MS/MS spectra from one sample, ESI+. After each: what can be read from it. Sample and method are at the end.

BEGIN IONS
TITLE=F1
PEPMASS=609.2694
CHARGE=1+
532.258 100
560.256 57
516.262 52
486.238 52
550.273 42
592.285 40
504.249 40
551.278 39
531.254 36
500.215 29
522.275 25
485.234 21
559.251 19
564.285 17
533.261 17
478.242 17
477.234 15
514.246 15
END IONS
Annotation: Ion C35H37N4O6+, likely [M+H]+ of C35H36N4O6; structure open. Class: Tetrapyrroles and derivatives. A better scan would help confirm this. Elutes at 1243 s.
Annotated peaks: m/z 485.234 C32H29N4O+; m/z 486.238 C29H32N3O4+; m/z 504.249 C29H34N3O5+; m/z 514.246 C31H34N2O5+•; m/z 516.262 C34H34N3O2+ (CH3NO4 lost); m/z 522.275 C33H36N3O3+ (C2HNO3 lost); m/z 532.258 C34H34N3O3+ (CH3NO3 lost); m/z 551.278 C34H37N3O4+•

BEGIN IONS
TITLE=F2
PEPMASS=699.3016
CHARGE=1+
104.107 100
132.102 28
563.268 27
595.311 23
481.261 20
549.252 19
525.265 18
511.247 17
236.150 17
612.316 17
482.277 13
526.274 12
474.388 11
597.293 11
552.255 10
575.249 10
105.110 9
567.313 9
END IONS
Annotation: Small ions: 132.102 C6H14NO2+, 104.107 C5H14NO+. Often a marker: 104.107 (choline); isomers are possible. No confident formula. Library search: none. Elutes at 1245 s.

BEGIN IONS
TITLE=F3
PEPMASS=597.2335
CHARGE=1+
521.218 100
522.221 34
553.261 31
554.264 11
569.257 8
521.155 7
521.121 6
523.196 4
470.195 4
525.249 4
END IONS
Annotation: Ion C33H33N4O7+, likely [M+H]+ of C33H32N4O7; structure open. Class: Tetrapyrroles and derivatives. A better scan would help confirm this. Elutes at 1247 s.
Annotated peaks: m/z 470.195 C29H28NO5+; m/z 521.218 C31H29N4O4+ (C2H4O3 lost); m/z 523.196 C30H27N4O5+ (C3H6O2 lost); m/z 525.249 C31H33N4O4+ (C2O3 lost)

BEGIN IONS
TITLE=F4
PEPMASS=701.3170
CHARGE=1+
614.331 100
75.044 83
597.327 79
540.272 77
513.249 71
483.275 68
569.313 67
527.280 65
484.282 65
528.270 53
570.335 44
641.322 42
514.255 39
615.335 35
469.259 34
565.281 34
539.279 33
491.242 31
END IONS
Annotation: Small ions: 75.044 C3H7O2+. No confident formula. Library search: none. Elutes at 1249 s.

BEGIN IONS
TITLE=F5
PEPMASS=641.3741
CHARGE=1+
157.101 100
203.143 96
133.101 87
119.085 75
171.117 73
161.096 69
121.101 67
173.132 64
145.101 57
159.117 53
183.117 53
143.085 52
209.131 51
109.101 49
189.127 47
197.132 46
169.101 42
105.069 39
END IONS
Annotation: Candidate ion formulas, none certain: C30H57O14+ 0.86. If right, neutral C30H56O14, [M+H]+. Under C30H57O14+: fragment formulas: 209.131 C16H17+, 203.143 C14H19O+, 197.132 C15H17+, 189.127 C13H17O+, 183.117 C14H15+, 173.132 C13H17+, 171.117 C13H15+, 169.101 C13H13+, 161.096 C11H13O+, 159.117 C12H15+, 157.101 C12H13+, 145.101 C11H13+, 143.085 C11H11+, 133.101 C10H13+, 121.101 C9H13+, 119.085 C9H11+, 109.101 C8H13+, 105.069 C8H9+. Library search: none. Elutes at 1253 s.

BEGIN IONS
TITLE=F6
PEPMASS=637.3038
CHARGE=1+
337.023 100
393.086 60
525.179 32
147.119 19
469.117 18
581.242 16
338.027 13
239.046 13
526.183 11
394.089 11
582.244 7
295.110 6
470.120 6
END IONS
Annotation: Best ion formula, uncertain: C33H51O8P2+. Elutes at 1254 s.
Candidates for C33H50O8P2 [M+H]+, with the chance of each: CC(C)(C)c1ccc(OP2(=O)OCC3(CO2)COP(=O)(Oc2ccc(C(C)(C)C)cc2C(C)(C)C)OC3)c(C(C)(C)C)c1, p=0.47; not listed, p=0.53
Annotated peaks: m/z 239.046 C11H12O4P+; m/z 295.110 C15H20O4P+; m/z 337.023 C11H15O8P2+; m/z 393.086 C15H23O8P2+; m/z 469.117 C21H27O8P2+; m/z 525.179 C25H35O8P2+; m/z 581.242 C29H43O8P2+ (C4H8 lost)

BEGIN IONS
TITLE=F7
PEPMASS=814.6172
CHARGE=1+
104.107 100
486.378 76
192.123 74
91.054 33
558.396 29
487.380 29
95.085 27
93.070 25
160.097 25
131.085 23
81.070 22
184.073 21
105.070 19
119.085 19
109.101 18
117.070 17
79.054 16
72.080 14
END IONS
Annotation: Small ions: 160.097 C7H14NO3+, 131.085 C10H11+, 119.085 C9H11+, 117.070 C9H9+, 109.101 C8H13+, 105.070 C8H9+, 104.107 C5H14NO+, 95.085 C7H11+, 93.070 C7H9+, 91.054 C7H7+, 81.070 C6H9+, 79.054 C6H7+, 72.080 C4H10N+. Often a marker: 104.107 (choline), 91.054 (benzyl or tropylium); isomers are possible. No confident formula. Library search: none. Elutes at 1258 s.

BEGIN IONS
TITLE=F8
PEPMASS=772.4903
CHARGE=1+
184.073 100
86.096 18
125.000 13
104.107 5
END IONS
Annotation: Tentatively the lipid PC 36:9 (C44H70NO8P, [M+H]+). Elutes at 1259 s.
Annotated peaks: m/z 86.096 C5H12N+; m/z 104.107 C5H14NO+; m/z 125.000 C2H6O4P+; m/z 184.073 C5H15NO4P+

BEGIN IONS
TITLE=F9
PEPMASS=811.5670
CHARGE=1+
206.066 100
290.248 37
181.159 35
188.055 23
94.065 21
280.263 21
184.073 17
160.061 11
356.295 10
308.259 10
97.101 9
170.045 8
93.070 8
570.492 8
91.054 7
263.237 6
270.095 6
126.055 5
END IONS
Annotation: Small ions: 170.045 C7H8NO4+, 160.061 C6H10NO4+, 126.055 C6H8NO2+, 97.101 C7H13+, 94.065 C6H8N+, 93.070 C7H9+, 91.054 C7H7+. No confident formula. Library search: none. Elutes at 1261 s.

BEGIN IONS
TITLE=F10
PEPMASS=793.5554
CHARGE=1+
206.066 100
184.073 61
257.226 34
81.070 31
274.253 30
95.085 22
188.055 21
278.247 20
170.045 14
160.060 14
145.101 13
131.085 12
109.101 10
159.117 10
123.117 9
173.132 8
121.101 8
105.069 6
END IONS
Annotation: Small ions: 173.132 C13H17+, 170.045 C7H8NO4+, 160.060 C6H10NO4+, 159.117 C12H15+, 145.101 C11H13+, 131.085 C10H11+, 123.117 C9H15+, 121.101 C9H13+, 109.101 C8H13+, 105.069 C8H9+, 95.085 C7H11+, 81.070 C6H9+. No confident formula. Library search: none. Elutes at 1263 s.

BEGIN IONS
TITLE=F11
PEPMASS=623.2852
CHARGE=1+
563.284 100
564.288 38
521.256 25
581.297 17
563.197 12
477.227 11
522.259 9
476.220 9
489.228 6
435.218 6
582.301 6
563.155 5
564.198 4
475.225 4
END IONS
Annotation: Best ion formula, uncertain: C36H39N4O6+. A better scan would help confirm this. Elutes at 1265 s.

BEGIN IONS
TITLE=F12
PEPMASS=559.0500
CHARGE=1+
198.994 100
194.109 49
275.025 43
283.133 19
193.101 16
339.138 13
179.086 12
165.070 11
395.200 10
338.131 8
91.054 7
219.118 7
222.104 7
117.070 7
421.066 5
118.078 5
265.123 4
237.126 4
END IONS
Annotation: Small ions: 117.070 C9H9+, 91.054 C7H7+. No confident formula. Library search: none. Elutes at 1271 s.

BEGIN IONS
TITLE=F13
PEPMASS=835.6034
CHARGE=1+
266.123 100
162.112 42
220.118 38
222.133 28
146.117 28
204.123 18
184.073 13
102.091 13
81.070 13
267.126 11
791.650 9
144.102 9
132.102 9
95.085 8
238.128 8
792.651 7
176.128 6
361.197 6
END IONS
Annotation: Small ions: 162.112 C7H16NO3+, 146.117 C7H16NO2+, 144.102 C7H14NO2+, 132.102 C6H14NO2+, 102.091 C5H12NO+, 95.085 C7H11+, 81.070 C6H9+. No confident formula. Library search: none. Elutes at 1273 s.

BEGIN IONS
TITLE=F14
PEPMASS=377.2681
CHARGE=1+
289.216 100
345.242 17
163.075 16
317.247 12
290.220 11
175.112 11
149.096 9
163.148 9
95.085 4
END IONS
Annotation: Ion C23H37O4+, likely [M+H]+ of C23H36O4; structure open. Elutes at 1273 s.
Annotated peaks: m/z 95.085 C7H11+; m/z 149.096 C10H13O+; m/z 163.075 C10H11O2+; m/z 163.148 C12H19+; m/z 175.112 C12H15O+; m/z 289.216 C19H29O2+ (C4H8O2 lost); m/z 317.247 C21H33O2+ (C2H4O2 lost); m/z 345.242 C22H33O3+ (CH4O lost)

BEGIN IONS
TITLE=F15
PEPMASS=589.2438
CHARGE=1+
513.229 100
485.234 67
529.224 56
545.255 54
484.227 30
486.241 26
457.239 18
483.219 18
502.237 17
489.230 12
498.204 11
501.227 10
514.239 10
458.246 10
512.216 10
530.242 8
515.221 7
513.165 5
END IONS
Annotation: Losses from the precursor: CO2 to 545.255, C2H4O2 to 529.224. Candidate ion formulas, none certain: C22H41N2O16+ 0.65; C35H33N4O5+ 0.08. Under C22H41N2O16+: fragments: 545.255 C21H41N2O14+, 530.242 C21H40NO14+, 529.224 C20H37N2O14+, 513.229 C20H37N2O13+, 512.216 C17H38NO16+, 501.227 C19H37N2O13+, 498.204 C16H36NO16+, 489.230 C18H37N2O13+, 485.234 C19H37N2O12+, 483.219 C19H35N2O12+, 457.239 C18H37N2O11+. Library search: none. Elutes at 1278 s.

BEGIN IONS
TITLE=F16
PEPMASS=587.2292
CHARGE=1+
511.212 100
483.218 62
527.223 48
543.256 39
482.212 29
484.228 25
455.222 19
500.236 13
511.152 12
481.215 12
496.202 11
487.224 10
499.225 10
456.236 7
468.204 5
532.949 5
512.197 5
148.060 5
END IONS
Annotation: Best ion formula, uncertain: C35H31N4O5+. Elutes at 1281 s.
Candidates for C35H30N4O5 [M+H]+, with the chance of each: C=CC1=C(C)c2cc3[nH]c(cc4nc(c5c6[nH]c(cc1n2)c(C)c6C(O)=C5C(=O)OC)C(C=CC(=O)O)=C4C)c(C)c3C=C, p=0.30; C=CC1=C(C)c2cc3[nH]c(c(C=CC4OO4)c3C)c3c4nc(cc5[nH]c(cc1n2)c(C)c5C=C)C(C)=C4C(=O)C3C(=O)OC, p=0.10; not listed, p=0.60
Annotated peaks: m/z 148.060 C5H10NO4+; m/z 481.215 C33H27N3O+•; m/z 482.212 C34H28NO2+; m/z 487.224 C32H29N3O2+•; m/z 496.202 C33H26N3O2+ (C2H5NO3 lost); m/z 499.225 C33H29N3O2+•; m/z 511.212 C33H27N4O2+ (C2H4O3 lost); m/z 512.197 C33H26N3O3+ (C2H5NO2 lost)

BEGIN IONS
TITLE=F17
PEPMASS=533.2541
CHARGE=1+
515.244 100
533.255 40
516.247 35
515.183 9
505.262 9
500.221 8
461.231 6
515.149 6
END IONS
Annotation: Best ion formula, uncertain: C33H33N4O3+. Elutes at 1282 s.
Candidates for C33H32N4O3 [M+H]+, with the chance of each: C=CC1=C(C)C2=NC1=CC1=NC(=CC3=C(C)C4=C(O)C5(O)C(=O)CCC6C(=C5C4=N3)NC(=C2)C6C)C(CC)=C1C, p=0.12; C=CC1=C(C)C2=NC1=CC1=NC(=CC3=NC4=C5C6=NC(=C2)C(C)C6CCCC5(O)OC(=O)C4=C3C)C(CC)=C1C (in silico), p=0.03; not listed, p=0.85
Annotated peaks: m/z 515.244 C33H31N4O2+ (H2O lost); m/z 533.255 precursor

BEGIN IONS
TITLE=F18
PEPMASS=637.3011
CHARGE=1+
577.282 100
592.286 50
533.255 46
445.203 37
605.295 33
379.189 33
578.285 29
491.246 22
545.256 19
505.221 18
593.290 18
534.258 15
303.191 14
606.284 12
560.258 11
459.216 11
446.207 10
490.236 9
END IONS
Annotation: Composition C37H41N4O6+; not identified further. A better scan would help confirm this. Elutes at 1284 s.

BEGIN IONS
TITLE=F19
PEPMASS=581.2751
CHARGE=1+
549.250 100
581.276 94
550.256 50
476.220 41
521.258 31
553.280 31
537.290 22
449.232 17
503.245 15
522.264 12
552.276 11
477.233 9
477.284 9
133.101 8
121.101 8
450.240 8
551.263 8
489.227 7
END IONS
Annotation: Ion C34H37N4O5+, likely [M+H]+ of C34H36N4O5; structure open. Class: Tetrapyrroles and derivatives. Elutes at 1284 s.
Annotated peaks: m/z 121.101 C9H13+; m/z 133.101 C10H13+; m/z 489.227 C31H29N4O2+ (C3H8O3 lost); m/z 503.245 C32H31N4O2+ (C2H6O3 lost); m/z 549.250 C33H33N4O4+ (CH4O lost); m/z 550.256 C33H34N4O4+•; m/z 551.263 C33H35N4O4+ (CH2O lost); m/z 553.280 C33H37N4O4+ (CO lost); m/z 581.276 precursor

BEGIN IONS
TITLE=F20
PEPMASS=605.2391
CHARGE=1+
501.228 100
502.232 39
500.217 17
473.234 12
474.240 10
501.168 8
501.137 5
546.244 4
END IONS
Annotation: Best ion formula, uncertain: C35H33N4O6+. Class: Tetrapyrroles and derivatives. Elutes at 1285 s.
Candidates for C35H32N4O6 [M+H]+, with the chance of each: C=Cc1c(C)c2cc3nc(c4c5[nH]c(cc6nc(cc1[nH]2)C(C)=C6CC)c(C)c5C(=O)C4(O)C(=O)OC)C(C=CC(=O)O)=C3C, p=0.42; not listed, p=0.58
Annotated peaks: m/z 473.234 C31H29N4O+; m/z 474.240 C31H30N4O+•; m/z 500.217 C29H30N3O5+; m/z 501.168 C33H25O5+; m/z 501.228 C32H29N4O2+

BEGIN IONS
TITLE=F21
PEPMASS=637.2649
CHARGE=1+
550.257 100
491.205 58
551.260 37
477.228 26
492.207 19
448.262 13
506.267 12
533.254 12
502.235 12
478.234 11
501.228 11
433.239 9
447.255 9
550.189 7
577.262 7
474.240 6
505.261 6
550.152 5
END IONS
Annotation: Candidate ion formulas, none certain: C36H37N4O7+ 0.21. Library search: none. Elutes at 1286 s.

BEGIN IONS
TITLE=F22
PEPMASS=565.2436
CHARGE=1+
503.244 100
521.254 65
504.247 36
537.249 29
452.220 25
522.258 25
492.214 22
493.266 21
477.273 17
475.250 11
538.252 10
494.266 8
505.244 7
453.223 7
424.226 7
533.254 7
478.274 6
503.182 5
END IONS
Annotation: Losses from the precursor: CO to 537.249, CO2 to 521.254. No confident formula. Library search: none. Elutes at 1290 s.

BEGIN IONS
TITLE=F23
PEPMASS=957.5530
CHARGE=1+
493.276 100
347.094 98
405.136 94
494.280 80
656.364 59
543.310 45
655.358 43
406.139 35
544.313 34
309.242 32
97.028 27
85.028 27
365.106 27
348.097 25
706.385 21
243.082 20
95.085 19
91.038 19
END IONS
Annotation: Small ions: 97.028 C5H5O2+, 95.085 C7H11+, 91.038 C3H7O3+, 85.028 C4H5O2+. No confident formula. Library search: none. Elutes at 1293 s.

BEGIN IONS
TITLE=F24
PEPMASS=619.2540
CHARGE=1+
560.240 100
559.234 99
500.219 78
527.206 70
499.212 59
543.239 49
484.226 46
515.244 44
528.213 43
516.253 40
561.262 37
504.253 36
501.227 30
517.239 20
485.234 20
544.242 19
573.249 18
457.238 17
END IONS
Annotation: Losses from the precursor: CH2O2 to 573.249, C2H4O2 to 559.234. Candidate ion formulas, none certain: C36H35N4O6+ 0.24. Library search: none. Elutes at 1293 s.

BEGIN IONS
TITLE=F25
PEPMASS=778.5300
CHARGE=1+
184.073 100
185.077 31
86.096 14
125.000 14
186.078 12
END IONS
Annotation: Tentatively the lipid PC 36:7 (C44H74NO8P, [M+H]+). What was isolated is the M+2 isotope of that ion. Elutes at 1299 s.

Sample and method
Source given for the study: environmental samples
Instrument: Q Exactive
Preparation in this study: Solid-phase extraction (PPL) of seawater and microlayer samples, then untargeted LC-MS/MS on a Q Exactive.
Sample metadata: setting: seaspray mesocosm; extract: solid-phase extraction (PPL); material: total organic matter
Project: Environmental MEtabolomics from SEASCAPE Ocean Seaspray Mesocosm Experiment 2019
